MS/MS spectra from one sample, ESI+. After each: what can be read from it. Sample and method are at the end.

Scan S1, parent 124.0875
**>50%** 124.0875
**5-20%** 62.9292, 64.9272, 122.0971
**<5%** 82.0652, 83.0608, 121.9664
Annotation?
Tentative composition C6H10N3+. Observed at 23.3 min.

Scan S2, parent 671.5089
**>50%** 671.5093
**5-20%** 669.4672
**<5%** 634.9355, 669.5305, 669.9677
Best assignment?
Reads as inorganic or metal-containing ion. Estimated probability 0.80. Observed at 23.4 min.

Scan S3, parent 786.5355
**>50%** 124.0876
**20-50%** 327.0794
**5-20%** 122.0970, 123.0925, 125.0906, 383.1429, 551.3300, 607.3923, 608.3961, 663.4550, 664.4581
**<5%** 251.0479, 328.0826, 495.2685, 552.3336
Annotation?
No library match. No confident formula. By mass alone: 123.0925 C7H11N2+, 122.0970 C8H12N+. Observed at 23.8 min.

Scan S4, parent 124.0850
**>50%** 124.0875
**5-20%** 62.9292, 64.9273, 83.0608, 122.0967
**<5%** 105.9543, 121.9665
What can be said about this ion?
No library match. No confident formula. Observed at 24.1 min.

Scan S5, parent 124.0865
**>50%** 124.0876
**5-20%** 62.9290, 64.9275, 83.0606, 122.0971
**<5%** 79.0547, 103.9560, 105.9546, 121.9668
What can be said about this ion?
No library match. No confident formula. By mass alone: 83.0606 C4H7N2+, 79.0547 C6H7+. Observed at 24.2 min.

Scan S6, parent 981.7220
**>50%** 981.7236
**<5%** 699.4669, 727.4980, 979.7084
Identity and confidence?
Tentative composition C54H102NaO13+. Another ion of the same compound would help confirm this. Estimated probability 0.64. Observed at 24.3 min.
Peak assignments: 727.4980: C38H72NaO11+ | 981.7236: C54H102NaO13+ (precursor)

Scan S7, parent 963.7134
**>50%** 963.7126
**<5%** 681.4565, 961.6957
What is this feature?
Tentative composition C54H100NaO12+. Observed at 24.3 min.

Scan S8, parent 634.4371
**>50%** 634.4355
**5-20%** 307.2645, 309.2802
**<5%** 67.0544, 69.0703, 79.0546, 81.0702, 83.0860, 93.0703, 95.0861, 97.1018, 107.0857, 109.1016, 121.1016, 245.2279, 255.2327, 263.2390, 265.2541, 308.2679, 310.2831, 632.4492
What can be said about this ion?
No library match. No confident formula. By mass alone: 121.1016 C9H13+, 109.1016 C8H13+, 95.0861 C7H11+, 93.0703 C7H9+, 81.0702 C6H9+, 69.0703 C5H9+, 67.0544 C5H7+. Observed at 24.6 min.

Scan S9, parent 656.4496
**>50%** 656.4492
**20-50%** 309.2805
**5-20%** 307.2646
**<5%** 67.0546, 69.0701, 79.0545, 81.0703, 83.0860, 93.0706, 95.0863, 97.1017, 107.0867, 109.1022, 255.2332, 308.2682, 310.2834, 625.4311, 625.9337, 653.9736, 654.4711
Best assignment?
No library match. No confident formula. By mass alone: 95.0863 C7H11+, 83.0860 C6H11+, 81.0703 C6H9+, 69.0701 C5H9+, 67.0546 C5H7+. Observed at 24.7 min.

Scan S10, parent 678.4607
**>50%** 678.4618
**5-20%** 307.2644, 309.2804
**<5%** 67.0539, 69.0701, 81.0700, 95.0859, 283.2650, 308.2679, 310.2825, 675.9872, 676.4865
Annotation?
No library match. No confident formula. By mass alone: 95.0859 C7H11+, 81.0700 C6H9+, 69.0701 C5H9+, 67.0539 C5H7+. Observed at 24.8 min.

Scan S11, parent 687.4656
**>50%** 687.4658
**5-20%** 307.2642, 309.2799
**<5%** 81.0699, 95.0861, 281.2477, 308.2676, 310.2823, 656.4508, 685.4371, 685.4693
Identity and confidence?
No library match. No confident formula. By mass alone: 95.0861 C7H11+, 81.0699 C6H9+. Observed at 24.9 min.

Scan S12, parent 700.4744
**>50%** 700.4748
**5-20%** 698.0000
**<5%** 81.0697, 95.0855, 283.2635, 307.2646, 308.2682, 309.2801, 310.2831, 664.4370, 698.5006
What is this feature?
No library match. No confident formula. By mass alone: 95.0855 C7H11+, 81.0697 C6H9+. Observed at 25.0 min.

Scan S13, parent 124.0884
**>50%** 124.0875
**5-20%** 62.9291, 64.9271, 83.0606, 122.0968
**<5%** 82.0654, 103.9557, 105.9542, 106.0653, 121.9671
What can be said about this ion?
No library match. No confident formula. By mass alone: 83.0606 C4H7N2+, 82.0654 C5H8N+. Observed at 25.1 min.

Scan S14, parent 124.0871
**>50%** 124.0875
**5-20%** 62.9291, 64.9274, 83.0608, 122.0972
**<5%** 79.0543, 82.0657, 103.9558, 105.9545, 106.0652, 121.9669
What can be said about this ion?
Tentative composition C6H10N3+. This spectrum alone may not be enough to confirm it. Observed at 25.1 min.

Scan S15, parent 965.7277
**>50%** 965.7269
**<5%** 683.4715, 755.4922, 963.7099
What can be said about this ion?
[M+Na]+ of C54H102O12; a weak lead is CCCCCCCCC=CCCCCCCCC(=O)OCCOCCOCCOCCOCCOCCOCCOCCOCCOC(=O)CCCCCCCC=CCCCCCCCC or something close to it. A better scan would help confirm this. Estimated probability 0.67. Observed at 25.2 min.
Ranked candidates for C54H102O12 [M+Na]+: CCCCCCCCC=CCCCCCCCC(=O)OCCOCCOCCOCCOCCOCCOCCOCCOCCOC(=O)CCCCCCCC=CCCCCCCCC: 0.67 | not listed: 0.33
Peak assignments: 683.4715: C36H68NaO10+ | 755.4922: C39H72NaO12+ | 965.7269: C54H102NaO12+ (precursor)

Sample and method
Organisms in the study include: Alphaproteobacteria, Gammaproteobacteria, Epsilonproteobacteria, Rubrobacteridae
MS platform: maXis
Study design: Sixty difficult-to-grow marine and terrestrial bacterial strains from four phyla were cultivated and their intracellular metabolomes profiled by LC-MS/MS. The aim was to compare metabolic potential across strains and phyla and pre-select promising producers of novel natural products. The design has one extract per strain and no treatment groups.
Preparation in this study: Cultures (100 mL, mostly ASW/HD 1:10) grown 3-5 days; biomass extracted with acetone, reconstituted in acetonitrile; UPLC C18 column, positive ESI, Bruker maXis HD QToF, data-dependent MS/MS.
Method: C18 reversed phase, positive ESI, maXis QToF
Extract: acetone extract of biomass
Material: bacterial cells
Project: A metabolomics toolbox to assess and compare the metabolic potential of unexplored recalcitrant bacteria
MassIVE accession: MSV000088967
